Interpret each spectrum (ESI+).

Spectrum(Id="S1", Precursor=432.2799, Charge="1+", Mz=np.array([80.9480,82.9451,87.0443,89.0597,90.9766,93.0693,101.9886,133.0859,177.1120,327.1996,415.2558]), I=np.array([2559,1031,376,10000,919,227,227,7163,1832,442,1197]), ion=["","","","C4H9O2+","","","","C6H13O3+","C8H17O4+","C14H31O8+","C18H39O10+"])
Result: Likely Nonaethylene glycol, OCCOCCOCCOCCOCCOCCOCCOCCOCCO (C18H38O10, [M+NH4]+). Likely class: Organooxygen compounds. RT 5.7 min.
Structure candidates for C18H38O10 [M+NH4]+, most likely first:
- Nonaethylene glycol, OCCOCCOCCOCCOCCOCCOCCOCCOCCO: 0.85
- other: 0.15

Spectrum(Id="S2", Precursor=537.5340, Charge="1+", Mz=np.array([281.2946,282.2783,283.2826,299.3048,497.2781,537.5366]), I=np.array([2969,10000,898,2251,1315,625]), ion=["C18H37N2+","C18H36NO+","","C18H39N2O+","","C34H69N2O2+ precursor"])
Result: Tentatively N-[2-(hexadecanoylamino)ethyl]hexadecanamide, CCCCCCCCCCCCCCCC(=O)NCCNC(=O)CCCCCCCCCCCCCCC or a related isomer (C34H68N2O2, [M+H]+). Likely class: Fatty Acyls. RT 5.7 min.
Structure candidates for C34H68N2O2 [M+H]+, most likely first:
- N-[2-(hexadecanoylamino)ethyl]hexadecanamide, CCCCCCCCCCCCCCCC(=O)NCCNC(=O)CCCCCCCCCCCCCCC: 0.68
- other: 0.32

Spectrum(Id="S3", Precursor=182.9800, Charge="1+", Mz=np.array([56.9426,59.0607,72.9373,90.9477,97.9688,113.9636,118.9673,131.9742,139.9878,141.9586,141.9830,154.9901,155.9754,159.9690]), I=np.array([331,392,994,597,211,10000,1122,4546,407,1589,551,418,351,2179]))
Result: Likely inorganic or metal-containing ion. RT 5.6 min.

Spectrum(Id="S4", Precursor=582.5905, Charge="1+", Mz=np.array([60.0448,74.0602,82.9449,83.0850,90.0549,280.7915,281.2943,282.2784,283.2820,296.2939,299.3047,312.3249,314.3043,398.4633,537.5327,564.5767]), I=np.array([4485,237,302,260,227,217,3586,10000,979,1769,2330,1021,1765,242,2141,291]), ion=["C2H6NO+","","","","","","C18H37N2+","C18H36NO+","","C19H38NO+","C18H39N2O+","C20H42NO+","C19H40NO2+","","C34H69N2O2+",""])
Result: Ion formula probably C36H76N3O2+. Another ion of the same compound would help confirm this. RT 5.7 min.

Spectrum(Id="S5", Precursor=115.0864, Charge="1+", Mz=np.array([55.0547,56.0499,57.0340,58.0655,59.0608,60.0448,67.0293,70.0654,71.0293,72.0281,72.0810,73.0399,73.0762,74.0602,74.0966,80.0344,98.0963,115.0865]), I=np.array([501,2788,407,2871,3811,893,1293,10000,3328,385,3286,596,9204,1819,318,726,432,1070]), ion=["C4H7+","C3H6N+","C3H5O+","C3H8N+","C2H7N2+","C2H6NO+","C3H3N2+","C4H8N+","","","C4H10N+","C2H5N2O+","C3H9N2+","C3H8NO+","","","","C5H11N2O+ precursor"])
Result: C5H11N2O+; most likely C5H10N2O as [M+H]+. No structure assigned. RT 5.7 min.
Structure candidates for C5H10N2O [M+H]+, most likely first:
- N-(1-aminopropylidene)acetamide, CCC(N)=NC(C)=O: 0.06
- N-ethanimidoyl-N-methylacetamide, CC(=N)N(C)C(C)=O: 0.05
- other: 0.89

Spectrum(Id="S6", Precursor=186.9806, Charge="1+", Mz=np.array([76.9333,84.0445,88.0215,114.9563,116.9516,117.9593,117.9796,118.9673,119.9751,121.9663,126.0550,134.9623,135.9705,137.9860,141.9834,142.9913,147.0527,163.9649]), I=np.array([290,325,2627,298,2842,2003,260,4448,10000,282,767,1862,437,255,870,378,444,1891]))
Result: Likely inorganic or metal-containing ion. RT 5.6 min.

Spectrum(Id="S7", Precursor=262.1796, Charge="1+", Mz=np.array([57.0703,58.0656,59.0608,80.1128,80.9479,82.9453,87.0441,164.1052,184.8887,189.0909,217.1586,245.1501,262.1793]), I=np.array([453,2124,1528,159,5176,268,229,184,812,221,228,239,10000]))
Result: Ion formula probably C16H24NO2+. This scan alone may not settle the call. RT 5.7 min.

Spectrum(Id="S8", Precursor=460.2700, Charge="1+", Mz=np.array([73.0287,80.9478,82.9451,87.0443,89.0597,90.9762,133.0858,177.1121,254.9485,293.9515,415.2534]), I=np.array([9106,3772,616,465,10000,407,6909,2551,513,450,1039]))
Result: By mass alone: 89.0597 C4H9O2+, 73.0287 C3H5O2+. Formula candidates: C26H38NO6+ (score 0.24, explains 66%). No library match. RT 5.6 min.

Spectrum(Id="S9", Precursor=416.2484, Charge="1+", Mz=np.array([73.0286,80.9480,82.9449,87.0441,89.0597,116.0536,133.0860,172.1151,177.1120,184.8889,205.1066,239.1477,242.8478,283.1744,327.3320,371.2280,383.9480,399.2230]), I=np.array([6309,3228,341,343,10000,272,5190,260,1820,311,314,229,294,246,247,1522,229,432]), ion=["C3H5O2+","","","","C4H9O2+","","C6H13O3+","","C8H17O4+","","","","","","","C16H35O9+","","C17H35O10+"])
Result: C17H38NO10+; most likely C17H34O10 as [M+NH4]+. No structure assigned. Likely class: Carboxylic acids and derivatives. RT 5.7 min.
Structure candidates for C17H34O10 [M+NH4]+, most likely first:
- O=COCCOCCOCCOCCOCCOCCOCCOCCO (in silico): 0.21
- other: 0.79

Spectrum(Id="S10", Precursor=194.1200, Charge="1+", Mz=np.array([58.0655,87.0441,89.0597,107.0492,124.0868,133.0858,135.0439,135.0920,135.1167,136.0474,136.0869,149.0708,152.0823,152.1177,153.0768,194.1170]), I=np.array([1459,266,1416,256,158,300,4956,274,220,190,196,118,241,192,128,10000]), ion=["C3H8N+","C4H7O2+","","C7H7O+","","","C8H7O2+","","C10H15+","","","","","","","C11H16NO2+ precursor"])
Result: C11H16NO2+; most likely C11H15NO2 as [M+H]+. No structure assigned. RT 5.8 min.

Spectrum(Id="S11", Precursor=399.2200, Charge="1+", Mz=np.array([55.0548,57.0703,71.0505,71.0858,73.0286,80.9480,82.9450,83.0857,85.1011,89.0597,101.0958,129.0548,133.0858,157.1538,184.8894,199.0729,242.8466]), I=np.array([477,3987,456,873,10000,2632,652,532,452,8599,614,668,4634,481,1019,1884,867]), ion=["C4H7+","C4H9+","","C5H11+","C3H5O2+","","","C6H11+","C6H13+","C4H9O2+","C6H13O+","C6H9O3+","C6H13O3+","","","",""])
Result: C17H35O10+; most likely C17H34O10 as [M+H]+. No structure assigned. This scan alone may not settle the call. RT 5.6 min.
Structure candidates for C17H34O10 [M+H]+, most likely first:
- O=COCCOCCOCCOCCOCCOCCOCCOCCO (in silico): 0.12
- O=C(O)CCOCCOCCOCCOCCOCCOCCOCCO: 0.11
- other: 0.77

Spectrum(Id="S12", Precursor=328.1955, Charge="1+", Mz=np.array([73.0286,80.9479,82.9450,87.0441,89.0597,133.0859,134.0895,177.1118,184.8888,205.1075,283.1744,311.1682]), I=np.array([4739,2192,1259,268,10000,4990,202,1257,225,337,3320,357]), ion=["C3H5O2+","","","","C4H9O2+","C6H13O3+","","C8H17O4+","","","C12H27O7+",""])
Result: Likely O=COCCOCCOCCOCCOCCOCCO (C13H26O8, [M+NH4]+). Likely class: Carboxylic acids and derivatives. RT 5.6 min.
Structure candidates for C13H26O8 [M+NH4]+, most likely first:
- O=COCCOCCOCCOCCOCCOCCO: 0.75
- other: 0.25

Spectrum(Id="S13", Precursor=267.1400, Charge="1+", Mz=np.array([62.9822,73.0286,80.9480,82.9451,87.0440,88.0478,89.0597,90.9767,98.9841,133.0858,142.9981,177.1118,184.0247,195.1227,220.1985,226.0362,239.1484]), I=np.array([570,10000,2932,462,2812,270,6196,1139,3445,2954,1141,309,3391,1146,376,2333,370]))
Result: By mass alone: 89.0597 C4H9O2+, 87.0440 C4H7O2+, 73.0286 C3H5O2+. Formula: undetermined. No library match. RT 5.6 min.

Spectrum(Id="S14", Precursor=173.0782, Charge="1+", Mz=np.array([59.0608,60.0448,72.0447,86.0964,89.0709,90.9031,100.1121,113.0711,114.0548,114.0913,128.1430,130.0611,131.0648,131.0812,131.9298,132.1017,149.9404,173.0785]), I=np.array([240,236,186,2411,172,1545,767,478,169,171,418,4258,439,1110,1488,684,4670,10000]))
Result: By mass alone: 131.0812 C5H11N2O2+, 113.0711 C5H9N2O+. Formula: undetermined. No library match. RT 5.7 min.

Spectrum(Id="S15", Precursor=409.2008, Charge="1+", Mz=np.array([57.0703,69.0703,73.0288,80.9481,81.0190,82.9452,89.0600,94.0267,133.0863,156.1382,184.0750,195.1238,243.9174,250.1795,258.1276,273.6952,407.0248]), I=np.array([10000,543,639,4465,4060,1434,1183,790,786,7178,1039,1245,554,2495,652,589,731]), ion=["C4H9+","C5H9+","C3H5O2+","","","","","","","C9H18NO+","","","","","","",""])
Result: [M+H]+ of C18H36N2O2S3; best candidate, uncertain: S-(dibutylcarbamoyldisulfanyl) N,N-dibutylcarbamothioate, CCCCN(CCCC)C(=O)SSSC(=O)N(CCCC)CCCC. This scan alone may not settle the call. RT 5.6 min.
Structure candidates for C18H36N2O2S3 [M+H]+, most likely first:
- S-(dibutylcarbamoyldisulfanyl) N,N-dibutylcarbamothioate, CCCCN(CCCC)C(=O)SSSC(=O)N(CCCC)CCCC: 0.60
- other: 0.40

Spectrum(Id="S16", Precursor=520.3550, Charge="1+", Mz=np.array([73.0288,80.9479,89.0599,133.0862,241.0579,251.0478,267.1698,286.1992,307.1099,363.1725,419.2354,442.0543,442.1485,475.3000,506.9590]), I=np.array([676,2198,4094,777,714,3455,750,873,3931,10000,3733,765,795,1172,864]), ion=["","","","","","","","","C16H20O4P+","C20H28O4P+","C24H36O4P+","","","",""])
Result: Likely bis(2,4-ditert-butylphenyl) ethyl phosphate, CCOP(=O)(Oc1ccc(C(C)(C)C)cc1C(C)(C)C)Oc1ccc(C(C)(C)C)cc1C(C)(C)C (C30H47O4P, [M+NH4]+). RT 5.6 min.
Structure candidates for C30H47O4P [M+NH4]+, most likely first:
- bis(2,4-ditert-butylphenyl) ethyl phosphate, CCOP(=O)(Oc1ccc(C(C)(C)C)cc1C(C)(C)C)Oc1ccc(C(C)(C)C)cc1C(C)(C)C: 0.71
- other: 0.29

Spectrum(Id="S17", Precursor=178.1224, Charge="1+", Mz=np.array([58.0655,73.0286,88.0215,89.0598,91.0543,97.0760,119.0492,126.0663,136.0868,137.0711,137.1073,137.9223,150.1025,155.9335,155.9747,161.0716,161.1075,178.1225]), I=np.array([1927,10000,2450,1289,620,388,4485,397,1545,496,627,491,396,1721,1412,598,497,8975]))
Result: The ion is C11H16NO+. This scan alone may not settle the call. RT 5.6 min.

Spectrum(Id="S18", Precursor=283.1744, Charge="1+", Mz=np.array([57.0705,73.0287,80.9479,82.9451,87.0441,89.0597,133.0858,151.0969,177.1123,184.8887,208.8839,231.8988,236.8789,237.8802,239.1484,241.8839,242.2849,259.8946]), I=np.array([248,2627,941,758,1420,10000,5225,312,812,3850,971,1788,946,217,2208,626,764,869]), ion=["","C3H5O2+","","","C4H7O2+","C4H9O2+","C6H13O3+","","C8H17O4+","","","","","","C10H23O6+","","",""])
Result: [M+H]+ of C12H26O7; best candidate, uncertain: Hexaethylene glycol, OCCOCCOCCOCCOCCOCCO. Likely class: Organooxygen compounds. RT 5.7 min.
Structure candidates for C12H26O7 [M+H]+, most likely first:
- Hexaethylene glycol, OCCOCCOCCOCCOCCOCCO: 0.59
- other: 0.41

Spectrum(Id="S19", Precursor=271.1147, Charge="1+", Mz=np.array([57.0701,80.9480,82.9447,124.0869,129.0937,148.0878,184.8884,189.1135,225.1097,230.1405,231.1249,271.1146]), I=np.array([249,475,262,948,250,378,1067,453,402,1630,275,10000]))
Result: Likely inorganic or metal-containing ion. This scan alone may not settle the call. RT 5.8 min.

Spectrum(Id="S20", Precursor=388.2537, Charge="1+", Mz=np.array([64.9780,80.9479,82.9449,87.0442,89.0597,133.0858,177.1115,184.8892,252.8763,371.2256]), I=np.array([232,1792,372,277,10000,6299,1324,1096,327,2201]), ion=["","","","","C4H9O2+","C6H13O3+","C8H17O4+","","","C16H35O9+"])
Result: Likely Octaethylene glycol, OCCOCCOCCOCCOCCOCCOCCOCCO (C16H34O9, [M+NH4]+). Likely class: Organooxygen compounds. RT 5.6 min.
Structure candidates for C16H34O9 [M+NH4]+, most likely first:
- Octaethylene glycol, OCCOCCOCCOCCOCCOCCOCCOCCO: 0.77
- other: 0.23

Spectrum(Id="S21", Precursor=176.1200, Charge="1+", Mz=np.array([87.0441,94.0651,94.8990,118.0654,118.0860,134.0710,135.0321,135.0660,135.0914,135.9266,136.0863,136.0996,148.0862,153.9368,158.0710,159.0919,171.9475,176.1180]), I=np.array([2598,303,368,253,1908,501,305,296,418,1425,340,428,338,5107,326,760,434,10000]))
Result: By mass alone: 159.0919 C10H11N2+, 94.0651 C6H8N+. Formula: undetermined. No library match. RT 5.7 min.

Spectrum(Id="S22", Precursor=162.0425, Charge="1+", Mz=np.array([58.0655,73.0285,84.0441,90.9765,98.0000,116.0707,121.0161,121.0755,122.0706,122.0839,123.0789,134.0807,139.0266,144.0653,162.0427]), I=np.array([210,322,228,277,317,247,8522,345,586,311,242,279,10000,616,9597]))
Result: Likely calcium adduct ion: CaC2H10N4O2+. RT 5.7 min.

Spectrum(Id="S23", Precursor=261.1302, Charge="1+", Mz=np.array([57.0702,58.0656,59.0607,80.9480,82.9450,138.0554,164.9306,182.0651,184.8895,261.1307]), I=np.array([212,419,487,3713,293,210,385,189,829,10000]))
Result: The ion is C10H22NaO6+. Another ion of the same compound would help confirm this. RT 5.6 min.

Spectrum(Id="S24", Precursor=492.3216, Charge="1+", Mz=np.array([53.9581,57.0704,64.9783,68.9692,80.9480,82.9452,89.0598,184.8891,209.1278,251.0467,307.1085,342.9595,363.1723,364.1768,419.2340,420.2357,475.1028,475.2981]), I=np.array([271,1632,303,281,2932,563,573,461,419,4490,7256,366,10000,1411,3799,546,363,1960]), ion=["","C4H9+","","","","","","","","C12H12O4P+","C16H20O4P+","","C20H28O4P+","","C24H36O4P+","","","C28H44O4P+"])
Result: [M+NH4]+ of C28H43O4P; best candidate, uncertain: bis(2,4-ditert-butylphenyl) hydrogen phosphate, CC(C)(C)c1ccc(OP(=O)(O)Oc2ccc(C(C)(C)C)cc2C(C)(C)C)c(C(C)(C)C)c1. Likely class: Organic phosphoric acids and derivatives. RT 5.8 min.
Structure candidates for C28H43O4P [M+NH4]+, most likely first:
- bis(2,4-ditert-butylphenyl) hydrogen phosphate, CC(C)(C)c1ccc(OP(=O)(O)Oc2ccc(C(C)(C)C)cc2C(C)(C)C)c(C(C)(C)C)c1: 0.63
- bis(2,6-ditert-butylphenyl) hydrogen phosphate, CC(C)(C)c1cccc(C(C)(C)C)c1OP(=O)(O)Oc1c(C(C)(C)C)cccc1C(C)(C)C: 0.04
- bis(3,5-ditert-butylphenyl) hydrogen phosphate, CC(C)(C)c1cc(OP(=O)(O)Oc2cc(C(C)(C)C)cc(C(C)(C)C)c2)cc(C(C)(C)C)c1: 0.03
- other: 0.30

Spectrum(Id="S25", Precursor=475.3000, Charge="1+", Mz=np.array([57.0704,67.0545,71.0857,80.9480,81.0698,89.0596,95.0856,133.0858,147.0804,147.1166,251.0464,279.2314,306.1255,307.1083,362.1881,363.1710,364.1755,419.2357]), I=np.array([1969,499,891,1014,509,2133,1276,1837,1593,880,7544,1255,860,7427,1425,10000,1451,1460]), ion=["C4H9+","C5H7+","C5H11+","","C6H9+","","C7H11+","","C10H11O+","C11H15+","C12H12O4P+","","","C16H20O4P+","","C20H28O4P+","","C24H36O4P+"])
Result: C28H44O4P+; most likely C28H43O4P as [M+H]+. No structure assigned. Likely class: Organic phosphoric acids and derivatives. RT 5.7 min.
Structure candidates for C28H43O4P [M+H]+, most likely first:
- bis(2,4-ditert-butylphenyl) hydrogen phosphate, CC(C)(C)c1ccc(OP(=O)(O)Oc2ccc(C(C)(C)C)cc2C(C)(C)C)c(C(C)(C)C)c1: 0.30
- bis(2,6-ditert-butylphenyl) hydrogen phosphate, CC(C)(C)c1cccc(C(C)(C)C)c1OP(=O)(O)Oc1c(C(C)(C)C)cccc1C(C)(C)C: 0.07
- CC(C)(C)CC(C)(C)c1ccc(OP(=O)(O)Oc2ccc(C(C)(C)CC(C)(C)C)cc2)cc1: 0.04
- bis(3,5-ditert-butylphenyl) hydrogen phosphate, CC(C)(C)c1cc(OP(=O)(O)Oc2cc(C(C)(C)C)cc(C(C)(C)C)c2)cc(C(C)(C)C)c1: 0.03
- other: 0.56

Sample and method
Source given for the study: environmental samples
MS platform: Q Exactive
Study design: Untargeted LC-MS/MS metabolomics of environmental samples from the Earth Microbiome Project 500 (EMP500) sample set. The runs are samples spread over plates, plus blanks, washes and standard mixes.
Preparation in this study: C18 reversed-phase UHPLC on a Thermo Q Exactive, positive-mode data-dependent LC-MS/MS.
Run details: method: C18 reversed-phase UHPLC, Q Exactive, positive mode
Data set: EMP 500 Metabolomics
Accession: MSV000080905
